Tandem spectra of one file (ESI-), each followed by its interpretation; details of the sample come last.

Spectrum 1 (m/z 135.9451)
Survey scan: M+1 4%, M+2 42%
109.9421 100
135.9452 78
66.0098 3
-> Likely inorganic or metal-containing ion. Retention 11.9 min. Collision energy 77.

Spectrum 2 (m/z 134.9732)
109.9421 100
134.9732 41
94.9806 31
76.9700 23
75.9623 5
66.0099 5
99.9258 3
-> Likely inorganic or metal-containing ion. Retention 12.0 min. Collision energy 77.

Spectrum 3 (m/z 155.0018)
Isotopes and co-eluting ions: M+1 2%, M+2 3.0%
59.0139 100 C2H3O2-
76.9701 25 CHO2S-
94.9807 4 CH3O3S-
-> Tentative composition C3H7O5S-. The call may need more than this one scan. Retention 12.0 min. Collision energy 77.
Chance of each structure for C3H8O5S [M-H]-: LLQ, O=S(=O)(O)CC(O)CO, p=0.45 | 2,2-dihydroxypropane-1-sulfonic acid, CC(O)(O)CS(=O)(=O)O, p=0.03 | other, p=0.52

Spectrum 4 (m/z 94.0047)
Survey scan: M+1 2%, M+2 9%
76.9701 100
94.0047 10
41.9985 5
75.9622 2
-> Likely inorganic or metal-containing ion. Retention 12.0 min. Collision energy 77.

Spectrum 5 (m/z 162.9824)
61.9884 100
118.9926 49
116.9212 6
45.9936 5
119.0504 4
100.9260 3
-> Tentative composition C3F5O2-. This scan alone may not settle the call. Some main peaks are unassigned, so the spectrum may be mixed. The spectrum may be mixed. Retention 12.0 min. Collision energy 77.

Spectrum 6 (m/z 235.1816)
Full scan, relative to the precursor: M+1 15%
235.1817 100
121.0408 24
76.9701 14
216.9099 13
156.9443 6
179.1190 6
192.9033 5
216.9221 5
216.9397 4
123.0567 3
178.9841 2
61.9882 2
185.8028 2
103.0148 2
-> Losses from the precursor: C4H8 to 179.1190. Low-mass fragments fit 123.0567 C6H7N2O-. Retention 12.0 min. Collision energy 77.

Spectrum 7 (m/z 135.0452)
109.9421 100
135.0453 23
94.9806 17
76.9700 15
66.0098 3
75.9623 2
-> Tentative composition C8H7O2-. Some main peaks are unassigned, so the spectrum may be mixed. The spectrum may be mixed. Retention 12.0 min. Collision energy 77.

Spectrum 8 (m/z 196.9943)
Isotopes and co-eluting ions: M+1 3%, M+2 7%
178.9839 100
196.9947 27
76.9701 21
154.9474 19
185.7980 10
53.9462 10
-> Likely inorganic or metal-containing ion. This scan alone may not settle the call. Retention 12.0 min. Collision energy 77.

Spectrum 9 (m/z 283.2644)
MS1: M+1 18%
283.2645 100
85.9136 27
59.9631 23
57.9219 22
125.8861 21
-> Tentative composition C18H35O2-. Retention 12.0 min. Collision energy 77.

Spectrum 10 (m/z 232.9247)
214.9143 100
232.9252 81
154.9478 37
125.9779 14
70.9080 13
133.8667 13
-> Likely inorganic or metal-containing ion. Retention 12.0 min. Collision energy 77.

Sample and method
Sample origin: Mus musculus
MS platform: Thermo orbitrap exploris 240
Study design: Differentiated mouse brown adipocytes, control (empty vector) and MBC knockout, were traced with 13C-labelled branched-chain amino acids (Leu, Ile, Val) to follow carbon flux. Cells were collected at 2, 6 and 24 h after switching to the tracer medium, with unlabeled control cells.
Run details: material: differentiated brown adipocytes; treatment: 13C-labelled BCAA (Leu, Ile, Val) tracer; time: 2 h; genotype: MBC knockout; chromatography: HILIC; ACQUITY UPLC BEH Amide (100 × 2.1mm, 1.7um)
Title: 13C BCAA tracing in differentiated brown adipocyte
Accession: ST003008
